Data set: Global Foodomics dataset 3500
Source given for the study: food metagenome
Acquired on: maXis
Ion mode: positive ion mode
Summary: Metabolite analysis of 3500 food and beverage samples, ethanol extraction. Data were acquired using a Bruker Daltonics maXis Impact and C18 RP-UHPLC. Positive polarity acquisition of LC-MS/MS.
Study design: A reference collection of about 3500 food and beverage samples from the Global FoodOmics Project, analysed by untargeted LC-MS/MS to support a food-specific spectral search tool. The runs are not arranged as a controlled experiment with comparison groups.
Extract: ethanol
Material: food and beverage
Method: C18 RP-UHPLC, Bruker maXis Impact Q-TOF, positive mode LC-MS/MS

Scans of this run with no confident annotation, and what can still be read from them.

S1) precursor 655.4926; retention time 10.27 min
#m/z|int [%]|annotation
119.0870|2|C9H11+
123.0434|7|C5H8NaO2+
123.0803|2|
137.0592|3|C6H10NaO2+
153.0541|2|C6H10NaO3+
165.0558|2|C9H9O3+
181.0851|3|C8H14NaO3+
195.1014|3|C9H16NaO3+
197.0788|3|C8H14NaO4+
209.0804|4|C9H14NaO4+
223.0955|2|C10H16NaO4+
237.1111|4|C11H18NaO4+
253.1088|2|C13H17O5+
255.1233|2|
267.1246|2|C14H19O5+
295.1521|4|
307.1508|2|
311.1497|2|
319.2256|4|C18H32NaO3+
323.1491|3|C15H24NaO6+
341.1629|2|
369.1920|2|
375.2520|3|C21H36NaO4+
385.1880|2|
397.1875|2|
615.4966|2|
653.4796|4|
655.4921|100|C39H68NaO6+ precursor
Assignment: C39H68NaO6+; most likely C39H68O6 as [M+Na]+. No structure assigned. A better scan would help confirm this.

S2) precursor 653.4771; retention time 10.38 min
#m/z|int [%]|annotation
123.0434|1|C5H8NaO2+
181.0850|1|C8H14NaO3+
195.1007|1|C9H16NaO3+
197.0794|1|C8H14NaO4+
209.0789|1|C9H14NaO4+
237.1105|1|C11H18NaO4+
277.2165|1|C16H30NaO2+
293.1365|1|
295.1518|1|
317.2106|7|C18H30NaO3+
318.2150|1|
323.1495|1|C15H24NaO6+
329.1562|1|
337.2769|2|C21H37O3+
338.2794|1|
351.1821|1|
373.2368|3|C21H34NaO4+
374.2426|1|
381.1886|1|
613.4882|2|
653.4770|100|C39H66NaO6+ precursor
Assignment: Best ion formula, uncertain: C39H66NaO6+.

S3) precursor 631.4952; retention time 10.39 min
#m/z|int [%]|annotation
81.0715|9|C6H9+
93.0714|8|C7H9+
95.0864|18|C7H11+
107.0868|12|C8H11+
109.1031|11|
119.0866|9|C9H11+
121.1025|17|C9H13+
123.0435|9|
123.1175|8|C9H15+
131.0874|7|C10H11+
133.1024|15|C10H13+
135.1180|17|C10H15+
147.1184|15|C11H15+
149.1343|9|C11H17+
159.1182|11|C12H15+
161.1340|12|C12H17+
163.1497|7|C12H19+
175.1499|11|C13H19+
187.1496|18|C14H19+
205.1607|11|C14H21O+
259.2065|23|C18H27O+
277.2186|28|C18H29O2+
337.2757|100|C21H37O3+
338.2805|22|
351.2552|31|C21H35O4+
352.2582|9|
613.4857|42|C39H65O5+ (H2O lost)
614.4887|20|
Assignment: Best ion formula, uncertain: C39H67O6+.
